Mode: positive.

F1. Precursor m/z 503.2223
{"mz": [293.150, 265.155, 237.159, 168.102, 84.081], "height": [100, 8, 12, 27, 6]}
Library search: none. Ranked ion formulas (unconfirmed): C26H35N2O6S+ 0.49; C22H35N2O11+ 0.41. Small ions: 84.081 C5H10N+. Retention 2.5 min.

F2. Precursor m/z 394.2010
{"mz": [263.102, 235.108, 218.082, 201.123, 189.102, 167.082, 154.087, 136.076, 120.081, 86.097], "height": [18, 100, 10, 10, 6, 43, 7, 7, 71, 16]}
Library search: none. Formula: undetermined. Small ions: 154.087 C8H12NO2+, 120.081 C8H10N+, 86.097 C5H12N+. Retention 2.6 min.

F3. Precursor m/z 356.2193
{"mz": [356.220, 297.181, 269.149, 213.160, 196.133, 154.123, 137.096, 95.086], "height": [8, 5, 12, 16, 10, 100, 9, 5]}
Tentative composition C17H30N3O5+. (p = 0.51). Retention 2.6 min.
Fragment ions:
- 95.086: C7H11+
- 137.096: C9H13O+
- 154.123: C9H16NO+
- 196.133: C11H18NO2+
- 213.160: C11H21N2O2+
- 269.149: C13H21N2O4+
- 297.181: C15H25N2O4+
- 356.220: C17H30N3O5+ (precursor)

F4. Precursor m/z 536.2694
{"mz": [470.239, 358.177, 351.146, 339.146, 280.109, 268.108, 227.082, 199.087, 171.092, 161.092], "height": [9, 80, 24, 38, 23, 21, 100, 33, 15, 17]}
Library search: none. Formula: undetermined. Small ions: 171.092 C11H11N2+, 161.092 C6H13N2O3+. Retention 2.7 min.

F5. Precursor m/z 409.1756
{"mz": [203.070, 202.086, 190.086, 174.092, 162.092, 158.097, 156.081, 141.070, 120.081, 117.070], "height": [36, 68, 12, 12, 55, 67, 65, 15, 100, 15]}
Likely formula C23H24N2O5 ([M+H]+, ion C23H25N2O5+). (p = 0.84). Retention 2.8 min.
Fragment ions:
- 117.070: C9H9+
- 120.081: C8H10N+
- 141.070: C11H9+
- 156.081: C11H10N+
- 158.097: C11H12N+
- 162.092: C10H12NO+
- 174.092: C11H12NO+
- 190.086: C11H12NO2+
- 202.086: C12H12NO2+
- 203.070: C12H11O3+

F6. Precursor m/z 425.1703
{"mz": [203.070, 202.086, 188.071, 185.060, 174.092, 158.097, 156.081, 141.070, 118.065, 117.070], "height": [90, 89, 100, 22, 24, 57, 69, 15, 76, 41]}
Likely formula C23H24N2O6 ([M+H]+, ion C23H25N2O6+). Class: Carboxylic acids and derivatives. (p = 0.74). Retention 3.0 min.
Fragment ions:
- 117.070: C9H9+
- 118.065: C8H8N+
- 141.070: C11H9+
- 156.081: C11H10N+
- 158.097: C11H12N+
- 174.092: C11H12NO+
- 185.060: C12H9O2+
- 188.071: C11H10NO2+
- 202.086: C12H12NO2+
- 203.070: C12H11O3+

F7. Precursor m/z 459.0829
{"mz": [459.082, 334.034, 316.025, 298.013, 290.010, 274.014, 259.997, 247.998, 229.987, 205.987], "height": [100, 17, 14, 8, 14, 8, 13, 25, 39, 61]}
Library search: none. Ranked ion formulas (unconfirmed): C16H19N4O10S+ 0.10. Retention 3.0 min.

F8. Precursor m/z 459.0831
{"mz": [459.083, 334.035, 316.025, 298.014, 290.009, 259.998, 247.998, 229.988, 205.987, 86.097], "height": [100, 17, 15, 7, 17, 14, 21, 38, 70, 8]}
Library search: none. Ranked ion formulas (unconfirmed): C19H20N2NaO8S+ 0.20. Small ions: 86.097 C5H12N+. Retention 3.1 min.

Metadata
Source: Bacillus subtilis
Acquired on: Q Exactive
Dataset: Bacillus-Fungus interaction IV
Tags: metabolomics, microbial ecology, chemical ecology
